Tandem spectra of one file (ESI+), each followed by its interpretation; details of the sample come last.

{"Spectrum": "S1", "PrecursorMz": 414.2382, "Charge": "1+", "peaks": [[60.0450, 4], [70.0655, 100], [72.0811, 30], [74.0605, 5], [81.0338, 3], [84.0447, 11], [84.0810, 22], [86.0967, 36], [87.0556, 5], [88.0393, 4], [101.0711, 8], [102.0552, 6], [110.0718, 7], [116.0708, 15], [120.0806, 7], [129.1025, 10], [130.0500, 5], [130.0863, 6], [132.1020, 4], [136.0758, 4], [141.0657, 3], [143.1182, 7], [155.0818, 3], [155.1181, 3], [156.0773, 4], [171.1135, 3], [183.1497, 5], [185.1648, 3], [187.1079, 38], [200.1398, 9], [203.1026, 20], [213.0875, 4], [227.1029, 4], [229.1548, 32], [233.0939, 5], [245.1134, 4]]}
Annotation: By mass alone: 143.1182 C7H15N2O+, 129.1025 C6H13N2O+, 116.0708 C5H10NO2+, 102.0552 C4H8NO2+, 101.0711 C4H9N2O+, 87.0556 C3H7N2O+, 86.0967 C5H12N+, 84.0810 C5H10N+, 84.0447 C4H6NO+, 72.0811 C4H10N+, 70.0655 C4H8N+. Possible markers: 86.0967 (leucine or isoleucine immonium), 84.0810 (lysine or pipecolate immonium), 70.0655 (proline immonium). Ranked ion formulas (unconfirmed): C23H32N3O4+ 0.44. RT = 1.5 min

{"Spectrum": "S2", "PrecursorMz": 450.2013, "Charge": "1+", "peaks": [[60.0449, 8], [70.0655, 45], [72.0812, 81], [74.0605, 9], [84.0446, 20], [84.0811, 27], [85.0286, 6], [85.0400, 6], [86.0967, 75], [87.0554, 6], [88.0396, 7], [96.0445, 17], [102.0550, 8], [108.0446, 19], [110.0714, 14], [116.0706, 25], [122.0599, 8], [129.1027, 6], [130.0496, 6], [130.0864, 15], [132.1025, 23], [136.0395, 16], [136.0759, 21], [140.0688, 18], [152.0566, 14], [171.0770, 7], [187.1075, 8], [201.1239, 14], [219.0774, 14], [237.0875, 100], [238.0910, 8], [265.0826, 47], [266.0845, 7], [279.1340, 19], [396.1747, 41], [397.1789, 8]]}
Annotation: By mass alone: 136.0759 C8H10NO+, 132.1025 C6H14NO2+, 130.0864 C6H12NO2+, 130.0496 C5H8NO3+, 129.1027 C6H13N2O+, 116.0706 C5H10NO2+, 110.0714 C5H8N3+, 108.0446 C6H6NO+, 102.0550 C4H8NO2+, 88.0396 C3H6NO2+, 87.0554 C3H7N2O+, 86.0967 C5H12N+, 85.0400 C3H5N2O+, 85.0286 C4H5O2+, 84.0811 C5H10N+, 84.0446 C4H6NO+, 74.0605 C3H8NO+, 72.0812 C4H10N+, 70.0655 C4H8N+, 60.0449 C2H6NO+. Possible markers: 136.0759 (tyrosine immonium), 86.0967 (leucine or isoleucine immonium), 84.0811 (lysine or pipecolate immonium). RT = 1.2 min

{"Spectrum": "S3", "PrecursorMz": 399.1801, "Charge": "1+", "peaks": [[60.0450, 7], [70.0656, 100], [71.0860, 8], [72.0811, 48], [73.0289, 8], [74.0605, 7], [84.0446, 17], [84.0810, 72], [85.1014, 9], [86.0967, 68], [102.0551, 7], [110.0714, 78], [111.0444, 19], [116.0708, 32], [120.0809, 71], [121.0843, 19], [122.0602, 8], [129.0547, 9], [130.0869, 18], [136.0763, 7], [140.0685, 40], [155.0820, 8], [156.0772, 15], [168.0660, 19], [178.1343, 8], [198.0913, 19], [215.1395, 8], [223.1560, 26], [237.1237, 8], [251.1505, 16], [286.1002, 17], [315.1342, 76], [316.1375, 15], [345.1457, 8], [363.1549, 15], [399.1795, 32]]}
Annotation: By mass alone: 168.0660 C8H10NO3+, 155.0820 C7H11N2O2+, 136.0763 C8H10NO+, 130.0869 C6H12NO2+, 129.0547 C6H9O3+, 122.0602 C7H8NO+, 116.0708 C5H10NO2+, 111.0444 C6H7O2+, 110.0714 C5H8N3+, 102.0551 C4H8NO2+, 86.0967 C5H12N+, 85.1014 C6H13+, 84.0810 C5H10N+, 84.0446 C4H6NO+, 74.0605 C3H8NO+, 73.0289 C3H5O2+, 72.0811 C4H10N+, 71.0860 C5H11+, 70.0656 C4H8N+, 60.0450 C2H6NO+. Possible markers: 110.0714 (histidine immonium), 86.0967 (leucine or isoleucine immonium), 84.0810 (lysine or pipecolate immonium). RT = 0.9 min

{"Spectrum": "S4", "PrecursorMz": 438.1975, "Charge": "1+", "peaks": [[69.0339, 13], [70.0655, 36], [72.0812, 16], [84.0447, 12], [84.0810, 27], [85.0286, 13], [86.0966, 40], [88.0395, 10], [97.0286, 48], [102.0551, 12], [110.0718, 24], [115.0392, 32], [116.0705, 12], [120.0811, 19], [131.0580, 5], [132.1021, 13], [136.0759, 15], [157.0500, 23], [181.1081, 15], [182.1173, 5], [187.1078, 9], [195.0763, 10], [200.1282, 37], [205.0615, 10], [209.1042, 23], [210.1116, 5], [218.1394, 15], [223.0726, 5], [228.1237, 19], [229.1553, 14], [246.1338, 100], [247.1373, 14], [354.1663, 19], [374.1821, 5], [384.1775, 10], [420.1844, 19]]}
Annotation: By mass alone: 136.0759 C8H10NO+, 132.1021 C6H14NO2+, 116.0705 C5H10NO2+, 115.0392 C5H7O3+, 102.0551 C4H8NO2+, 97.0286 C5H5O2+, 88.0395 C3H6NO2+, 86.0966 C5H12N+, 85.0286 C4H5O2+, 84.0810 C5H10N+, 84.0447 C4H6NO+, 72.0812 C4H10N+, 70.0655 C4H8N+, 69.0339 C4H5O+. Possible markers: 136.0759 (tyrosine immonium), 86.0966 (leucine or isoleucine immonium), 84.0810 (lysine or pipecolate immonium). RT = 0.8 min

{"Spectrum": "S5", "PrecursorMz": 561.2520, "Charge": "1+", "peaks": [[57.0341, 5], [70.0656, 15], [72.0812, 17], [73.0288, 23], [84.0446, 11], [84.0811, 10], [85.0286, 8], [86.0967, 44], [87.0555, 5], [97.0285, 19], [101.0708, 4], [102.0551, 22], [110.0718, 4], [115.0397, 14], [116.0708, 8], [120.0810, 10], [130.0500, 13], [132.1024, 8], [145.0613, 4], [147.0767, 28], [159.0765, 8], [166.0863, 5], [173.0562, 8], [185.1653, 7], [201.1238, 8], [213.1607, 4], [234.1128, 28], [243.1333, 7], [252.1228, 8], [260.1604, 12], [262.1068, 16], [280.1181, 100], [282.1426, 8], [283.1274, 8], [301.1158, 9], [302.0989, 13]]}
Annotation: [M+H]+ of C22H36N6O11; a weak lead is CC(C)CC(NC(=O)C(CCC(=O)O)NC(=O)CNC(=O)C(N)CCC(=O)O)C(=O)NC(CC(=O)O)C(N)=O or something close to it. Confidence 0.50. RT = 0.8 min.
Peaks:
- 57.0341 = C3H5O+
- 70.0656 = C4H8N+
- 72.0812 = C4H10N+
- 73.0288 = C3H5O2+
- 84.0446 = C4H6NO+
- 84.0811 = C5H10N+
- 85.0286 = C4H5O2+
- 86.0967 = C5H12N+
- 87.0555 = C3H7N2O+
- 97.0285 = C5H5O2+
- 102.0551 = C4H8NO2+
- 110.0718 = C5H8N3+
- 115.0397 = C5H7O3+
- 116.0708 = C5H10NO2+
- 130.0500 = C5H8NO3+
- 132.1024 = C6H14NO2+
- 145.0613 = C5H9N2O3+
- 147.0767 = C5H11N2O3+
- 159.0765 = C6H11N2O3+
- 166.0863 = C9H12NO2+
- 173.0562 = C6H9N2O4+
- 185.1653 = C10H21N2O+
- 201.1238 = C9H17N2O3+
- 234.1128 = C13H16NO3+
- 243.1333 = C11H19N2O4+
- 252.1228 = C13H18NO4+
- 260.1604 = C11H22N3O4+
- 262.1068 = C14H16NO4+
- 280.1181 = C14H18NO5+
- 302.0989 = C11H16N3O7+

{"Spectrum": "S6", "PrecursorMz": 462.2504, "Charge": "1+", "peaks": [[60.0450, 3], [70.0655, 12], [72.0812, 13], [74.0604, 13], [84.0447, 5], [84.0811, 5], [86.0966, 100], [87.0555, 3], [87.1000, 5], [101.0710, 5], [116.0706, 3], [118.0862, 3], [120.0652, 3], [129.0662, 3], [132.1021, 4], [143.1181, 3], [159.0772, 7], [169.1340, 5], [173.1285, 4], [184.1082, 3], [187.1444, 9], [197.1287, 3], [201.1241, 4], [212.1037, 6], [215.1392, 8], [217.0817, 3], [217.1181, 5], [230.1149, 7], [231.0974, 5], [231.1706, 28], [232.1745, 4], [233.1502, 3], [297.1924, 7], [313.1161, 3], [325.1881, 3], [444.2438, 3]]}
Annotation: By mass alone: 101.0710 C4H9N2O+, 86.0966 C5H12N+, 74.0604 C3H8NO+, 72.0812 C4H10N+, 70.0655 C4H8N+. Possible markers: 86.0966 (leucine or isoleucine immonium). RT = 0.8 min

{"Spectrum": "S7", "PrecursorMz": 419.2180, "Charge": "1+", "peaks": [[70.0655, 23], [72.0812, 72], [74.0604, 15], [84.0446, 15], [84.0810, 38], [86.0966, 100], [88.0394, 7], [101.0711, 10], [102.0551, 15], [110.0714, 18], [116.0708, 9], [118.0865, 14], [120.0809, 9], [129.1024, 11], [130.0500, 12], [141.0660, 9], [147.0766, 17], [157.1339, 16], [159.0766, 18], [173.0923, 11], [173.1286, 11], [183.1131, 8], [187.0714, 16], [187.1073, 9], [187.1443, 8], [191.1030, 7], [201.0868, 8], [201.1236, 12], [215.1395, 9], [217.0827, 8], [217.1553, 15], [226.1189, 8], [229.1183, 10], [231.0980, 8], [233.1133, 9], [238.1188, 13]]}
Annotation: By mass alone: 173.0923 C7H13N2O3+, 159.0766 C6H11N2O3+, 157.1339 C8H17N2O+, 147.0766 C5H11N2O3+, 141.0660 C6H9N2O2+, 130.0500 C5H8NO3+, 129.1024 C6H13N2O+, 118.0865 C5H12NO2+, 116.0708 C5H10NO2+, 110.0714 C5H8N3+, 102.0551 C4H8NO2+, 101.0711 C4H9N2O+, 88.0394 C3H6NO2+, 86.0966 C5H12N+, 84.0810 C5H10N+, 84.0446 C4H6NO+, 74.0604 C3H8NO+, 72.0812 C4H10N+, 70.0655 C4H8N+. Possible markers: 110.0714 (histidine immonium), 86.0966 (leucine or isoleucine immonium), 84.0810 (lysine or pipecolate immonium). Ranked ion formulas (unconfirmed): C22H31N2O6+ 0.45. RT = 0.5 min

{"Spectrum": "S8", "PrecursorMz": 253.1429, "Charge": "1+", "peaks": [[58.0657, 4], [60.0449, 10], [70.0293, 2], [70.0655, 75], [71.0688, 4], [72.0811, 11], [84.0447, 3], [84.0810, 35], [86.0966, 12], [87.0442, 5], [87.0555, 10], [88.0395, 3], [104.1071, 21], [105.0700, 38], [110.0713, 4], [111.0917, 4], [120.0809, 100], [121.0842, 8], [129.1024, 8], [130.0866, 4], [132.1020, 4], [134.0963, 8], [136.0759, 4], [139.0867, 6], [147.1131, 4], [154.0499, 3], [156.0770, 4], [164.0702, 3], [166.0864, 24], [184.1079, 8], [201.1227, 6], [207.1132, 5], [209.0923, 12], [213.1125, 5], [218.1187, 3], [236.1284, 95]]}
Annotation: By mass alone: 134.0963 C9H12N+, 105.0700 C8H9+, 104.1071 C5H14NO+, 87.0555 C3H7N2O+, 86.0966 C5H12N+, 84.0810 C5H10N+, 72.0811 C4H10N+, 70.0655 C4H8N+, 60.0449 C2H6NO+. Possible markers: 104.1071 (choline), 84.0810 (lysine or pipecolate immonium), 70.0655 (proline immonium). RT = 1.1 min

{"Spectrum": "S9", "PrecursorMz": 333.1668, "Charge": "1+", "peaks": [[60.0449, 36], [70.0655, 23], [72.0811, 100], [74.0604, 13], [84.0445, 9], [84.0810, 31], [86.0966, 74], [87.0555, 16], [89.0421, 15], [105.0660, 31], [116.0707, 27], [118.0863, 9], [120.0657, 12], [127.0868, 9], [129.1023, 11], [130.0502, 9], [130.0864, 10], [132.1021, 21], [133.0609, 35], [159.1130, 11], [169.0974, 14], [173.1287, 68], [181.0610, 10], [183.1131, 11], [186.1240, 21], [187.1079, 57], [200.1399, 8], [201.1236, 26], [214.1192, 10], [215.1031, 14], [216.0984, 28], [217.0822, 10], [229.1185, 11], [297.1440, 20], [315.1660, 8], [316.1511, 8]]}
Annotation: Ion formula probably C14H25N2O7+. Another ion of the same compound would help confirm this. Confidence 0.68. RT = 0.4 min.
Peaks:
- 60.0449 = C2H6NO+
- 70.0655 = C4H8N+
- 72.0811 = C4H10N+
- 74.0604 = C3H8NO+
- 84.0445 = C4H6NO+
- 84.0810 = C5H10N+
- 86.0966 = C5H12N+
- 87.0555 = C3H7N2O+
- 105.0660 = C3H9N2O2+
- 116.0707 = C5H10NO2+
- 118.0863 = C5H12NO2+
- 127.0868 = C6H11N2O+
- 129.1023 = C6H13N2O+
- 130.0502 = C5H8NO3+
- 130.0864 = C6H12NO2+
- 132.1021 = C6H14NO2+
- 133.0609 = C4H9N2O3+
- 159.1130 = C7H15N2O2+
- 169.0974 = C8H13N2O2+
- 173.1287 = C8H17N2O2+
- 181.0610 = C8H9N2O3+
- 183.1131 = C9H15N2O2+
- 187.1079 = C8H15N2O3+
- 201.1236 = C9H17N2O3+
- 215.1031 = C9H15N2O4+
- 217.0822 = C8H13N2O5+
- 229.1185 = C10H17N2O4+
- 297.1440 = C14H21N2O5+

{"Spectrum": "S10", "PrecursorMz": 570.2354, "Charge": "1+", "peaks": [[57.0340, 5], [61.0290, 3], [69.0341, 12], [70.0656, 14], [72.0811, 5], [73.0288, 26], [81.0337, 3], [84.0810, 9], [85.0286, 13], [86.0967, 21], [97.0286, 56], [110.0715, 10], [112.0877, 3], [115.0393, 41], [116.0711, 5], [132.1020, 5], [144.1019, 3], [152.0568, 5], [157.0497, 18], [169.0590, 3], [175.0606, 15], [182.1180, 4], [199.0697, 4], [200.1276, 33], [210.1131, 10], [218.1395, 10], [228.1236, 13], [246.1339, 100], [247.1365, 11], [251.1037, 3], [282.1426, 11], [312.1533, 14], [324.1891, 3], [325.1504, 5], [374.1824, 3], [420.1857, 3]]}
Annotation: C23H40NO15+; most likely C23H39NO15 as [M+H]+. No structure assigned. Confidence 0.82. RT = 0.8 min.
Peaks:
- 57.0340 = C3H5O+
- 69.0341 = C4H5O+
- 70.0656 = C4H8N+
- 72.0811 = C4H10N+
- 73.0288 = C3H5O2+
- 84.0810 = C5H10N+
- 85.0286 = C4H5O2+
- 86.0967 = C5H12N+
- 97.0286 = C5H5O2+
- 115.0393 = C5H7O3+
- 116.0711 = C5H10NO2+
- 132.1020 = C6H14NO2+
- 157.0497 = C7H9O4+
- 175.0606 = C7H11O5+
- 182.1180 = C10H16NO2+
- 200.1276 = C10H18NO3+
- 210.1131 = C11H16NO3+
- 218.1395 = C10H20NO4+
- 228.1236 = C11H18NO4+
- 246.1339 = C11H20NO5+
- 325.1504 = C13H25O9+

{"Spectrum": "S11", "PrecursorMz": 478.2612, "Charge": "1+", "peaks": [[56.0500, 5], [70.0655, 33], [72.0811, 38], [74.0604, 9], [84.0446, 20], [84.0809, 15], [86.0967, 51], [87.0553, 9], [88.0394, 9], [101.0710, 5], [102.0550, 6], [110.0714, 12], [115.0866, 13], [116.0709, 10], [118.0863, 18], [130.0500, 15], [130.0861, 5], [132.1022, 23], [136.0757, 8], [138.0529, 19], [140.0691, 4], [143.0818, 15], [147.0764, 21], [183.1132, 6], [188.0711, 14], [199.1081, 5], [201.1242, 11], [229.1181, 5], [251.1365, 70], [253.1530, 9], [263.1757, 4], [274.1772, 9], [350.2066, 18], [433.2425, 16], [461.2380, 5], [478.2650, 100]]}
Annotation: C21H37N5NaO6+; most likely C21H37N5O6 as [M+Na]+. No structure assigned. Another ion of the same compound would help confirm this. Confidence 0.78. RT = 1.1 min.
Peaks:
- 56.0500 = C3H6N+
- 70.0655 = C4H8N+
- 72.0811 = C4H10N+
- 74.0604 = C3H8NO+
- 84.0446 = C4H6NO+
- 84.0809 = C5H10N+
- 86.0967 = C5H12N+
- 87.0553 = C3H7N2O+
- 88.0394 = C3H6NO2+
- 101.0710 = C4H9N2O+
- 102.0550 = C4H8NO2+
- 110.0714 = C5H8N3+
- 115.0866 = C5H11N2O+
- 116.0709 = C5H10NO2+
- 118.0863 = C5H12NO2+
- 130.0500 = C5H8NO3+
- 130.0861 = C6H12NO2+
- 132.1022 = C6H14NO2+
- 136.0757 = C8H10NO+
- 138.0529 = C5H9NNaO2+
- 140.0691 = C5H11NNaO2+
- 143.0818 = C6H11N2O2+
- 147.0764 = C5H11N2O3+
- 183.1132 = C9H15N2O2+
- 188.0711 = C11H10NO2+
- 199.1081 = C9H15N2O3+
- 229.1181 = C10H17N2O4+
- 253.1530 = C11H22N2NaO3+
- 263.1757 = C15H23N2O2+
- 433.2425 = C20H34N4NaO5+
- 461.2380 = C21H34N4NaO6+
- 478.2650 = C21H37N5NaO6+ precursor

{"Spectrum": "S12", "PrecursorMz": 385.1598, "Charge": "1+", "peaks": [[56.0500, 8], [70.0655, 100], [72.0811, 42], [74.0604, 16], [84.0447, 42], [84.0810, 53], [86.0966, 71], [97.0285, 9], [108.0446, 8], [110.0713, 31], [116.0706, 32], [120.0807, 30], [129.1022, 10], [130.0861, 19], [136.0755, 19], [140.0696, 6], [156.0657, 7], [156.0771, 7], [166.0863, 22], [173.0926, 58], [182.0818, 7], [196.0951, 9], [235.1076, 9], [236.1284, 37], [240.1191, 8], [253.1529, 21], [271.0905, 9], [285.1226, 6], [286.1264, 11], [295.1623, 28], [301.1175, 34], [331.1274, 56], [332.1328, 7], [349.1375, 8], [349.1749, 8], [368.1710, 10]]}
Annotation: Ion formula probably C17H25N2O8+. Another ion of the same compound would help confirm this. Confidence 0.64. RT = 1.2 min.
Peaks:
- 56.0500 = C3H6N+
- 70.0655 = C4H8N+
- 72.0811 = C4H10N+
- 74.0604 = C3H8NO+
- 84.0447 = C4H6NO+
- 84.0810 = C5H10N+
- 86.0966 = C5H12N+
- 97.0285 = C5H5O2+
- 108.0446 = C6H6NO+
- 116.0706 = C5H10NO2+
- 129.1022 = C6H13N2O+
- 130.0861 = C6H12NO2+
- 136.0755 = C8H10NO+
- 156.0657 = C7H10NO3+
- 166.0863 = C9H12NO2+
- 173.0926 = C7H13N2O3+
- 182.0818 = C9H12NO3+
- 235.1076 = C12H15N2O3+
- 236.1284 = C13H18NO3+
- 285.1226 = C16H17N2O3+
- 301.1175 = C16H17N2O4+
- 331.1274 = C14H21NO8+•

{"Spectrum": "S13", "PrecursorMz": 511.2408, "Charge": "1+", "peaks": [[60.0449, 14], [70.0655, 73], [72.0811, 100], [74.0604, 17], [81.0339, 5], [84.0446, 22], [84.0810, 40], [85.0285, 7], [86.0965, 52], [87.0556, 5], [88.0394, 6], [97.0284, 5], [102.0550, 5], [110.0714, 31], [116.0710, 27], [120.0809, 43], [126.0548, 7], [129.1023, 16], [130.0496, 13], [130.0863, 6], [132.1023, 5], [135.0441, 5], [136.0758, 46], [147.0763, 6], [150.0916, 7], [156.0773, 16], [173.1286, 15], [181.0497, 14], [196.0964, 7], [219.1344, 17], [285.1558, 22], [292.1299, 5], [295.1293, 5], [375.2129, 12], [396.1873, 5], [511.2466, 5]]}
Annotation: Ion formula probably C23H35N4O9+. Class: Polypeptides. Confidence 0.75. RT = 1.5 min.
Peaks:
- 60.0449 = C2H6NO+
- 70.0655 = C4H8N+
- 72.0811 = C4H10N+
- 74.0604 = C3H8NO+
- 81.0339 = C5H5O+
- 84.0446 = C4H6NO+
- 84.0810 = C5H10N+
- 85.0285 = C4H5O2+
- 86.0965 = C5H12N+
- 87.0556 = C3H7N2O+
- 88.0394 = C3H6NO2+
- 97.0284 = C5H5O2+
- 102.0550 = C4H8NO2+
- 110.0714 = C5H8N3+
- 116.0710 = C5H10NO2+
- 126.0548 = C6H8NO2+
- 129.1023 = C6H13N2O+
- 130.0496 = C5H8NO3+
- 130.0863 = C6H12NO2+
- 132.1023 = C6H14NO2+
- 135.0441 = C8H7O2+
- 136.0758 = C8H10NO+
- 147.0763 = C5H11N2O3+
- 150.0916 = C9H12NO+
- 156.0773 = C6H10N3O2+
- 173.1286 = C8H17N2O2+
- 181.0497 = C9H9O4+
- 196.0964 = C10H14NO3+
- 219.1344 = C9H19N2O4+
- 292.1299 = C14H18N3O4+
- 295.1293 = C14H19N2O5+
- 375.2129 = C17H31N2O7+
- 511.2466 = C23H35N4O9+ precursor

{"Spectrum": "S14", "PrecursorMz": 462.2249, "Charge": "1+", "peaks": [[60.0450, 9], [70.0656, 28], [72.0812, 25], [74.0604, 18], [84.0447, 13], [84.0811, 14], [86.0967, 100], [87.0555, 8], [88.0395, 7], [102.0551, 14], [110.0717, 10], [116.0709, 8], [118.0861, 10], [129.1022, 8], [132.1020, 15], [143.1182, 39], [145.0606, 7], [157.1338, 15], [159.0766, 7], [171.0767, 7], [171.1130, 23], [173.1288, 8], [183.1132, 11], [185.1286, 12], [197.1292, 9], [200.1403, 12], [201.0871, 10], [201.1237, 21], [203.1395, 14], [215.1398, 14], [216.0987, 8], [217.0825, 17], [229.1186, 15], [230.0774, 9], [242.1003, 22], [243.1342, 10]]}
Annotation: By mass alone: 173.1288 C8H17N2O2+, 171.0767 C7H11N2O3+, 159.0766 C6H11N2O3+, 157.1338 C8H17N2O+, 145.0606 C5H9N2O3+, 143.1182 C7H15N2O+, 118.0861 C5H12NO2+, 116.0709 C5H10NO2+, 102.0551 C4H8NO2+, 88.0395 C3H6NO2+, 87.0555 C3H7N2O+, 86.0967 C5H12N+, 84.0811 C5H10N+, 84.0447 C4H6NO+, 74.0604 C3H8NO+, 72.0812 C4H10N+, 70.0656 C4H8N+, 60.0450 C2H6NO+. Possible markers: 86.0967 (leucine or isoleucine immonium), 70.0656 (proline immonium). RT = 0.6 min

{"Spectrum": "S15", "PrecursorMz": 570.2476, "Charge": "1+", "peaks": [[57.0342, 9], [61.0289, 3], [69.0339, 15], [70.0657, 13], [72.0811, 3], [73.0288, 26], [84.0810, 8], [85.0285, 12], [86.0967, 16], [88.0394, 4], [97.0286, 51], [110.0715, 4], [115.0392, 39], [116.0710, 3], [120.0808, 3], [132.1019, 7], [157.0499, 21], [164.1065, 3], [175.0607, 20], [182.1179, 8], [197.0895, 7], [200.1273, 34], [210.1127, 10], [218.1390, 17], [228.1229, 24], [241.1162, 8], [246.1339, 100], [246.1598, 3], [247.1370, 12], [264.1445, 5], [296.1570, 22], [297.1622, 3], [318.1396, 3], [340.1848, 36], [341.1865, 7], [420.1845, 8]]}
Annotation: By mass alone: 115.0392 C5H7O3+, 97.0286 C5H5O2+, 86.0967 C5H12N+, 85.0285 C4H5O2+, 84.0810 C5H10N+, 73.0288 C3H5O2+, 70.0657 C4H8N+, 69.0339 C4H5O+, 57.0342 C3H5O+. Possible markers: 86.0967 (leucine or isoleucine immonium). RT = 0.9 min

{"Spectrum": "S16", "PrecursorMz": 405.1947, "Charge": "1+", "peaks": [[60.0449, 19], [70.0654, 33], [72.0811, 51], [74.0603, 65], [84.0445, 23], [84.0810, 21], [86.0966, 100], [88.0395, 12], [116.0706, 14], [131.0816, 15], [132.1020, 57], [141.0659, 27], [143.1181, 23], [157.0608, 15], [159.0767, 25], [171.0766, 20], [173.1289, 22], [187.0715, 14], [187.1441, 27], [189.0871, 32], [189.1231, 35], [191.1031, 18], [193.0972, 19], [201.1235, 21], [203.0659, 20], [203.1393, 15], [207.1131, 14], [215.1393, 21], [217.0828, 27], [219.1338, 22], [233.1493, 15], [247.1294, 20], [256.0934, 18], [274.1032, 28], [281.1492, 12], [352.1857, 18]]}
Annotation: By mass alone: 173.1289 C8H17N2O2+, 171.0766 C7H11N2O3+, 159.0767 C6H11N2O3+, 157.0608 C6H9N2O3+, 143.1181 C7H15N2O+, 141.0659 C6H9N2O2+, 131.0816 C5H11N2O2+, 116.0706 C5H10NO2+, 88.0395 C3H6NO2+, 86.0966 C5H12N+, 84.0810 C5H10N+, 84.0445 C4H6NO+, 74.0603 C3H8NO+, 72.0811 C4H10N+, 70.0654 C4H8N+, 60.0449 C2H6NO+. Possible markers: 86.0966 (leucine or isoleucine immonium), 84.0810 (lysine or pipecolate immonium), 84.0445 (glutamate or glutamine fragment). RT = 1.2 min

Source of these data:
Organism: Mus musculus
Mass spectrometer: Q Exactive
Material: feces
Strain: C57BL/6N
Method: C18 UHPLC, Q Exactive, positive mode
Project: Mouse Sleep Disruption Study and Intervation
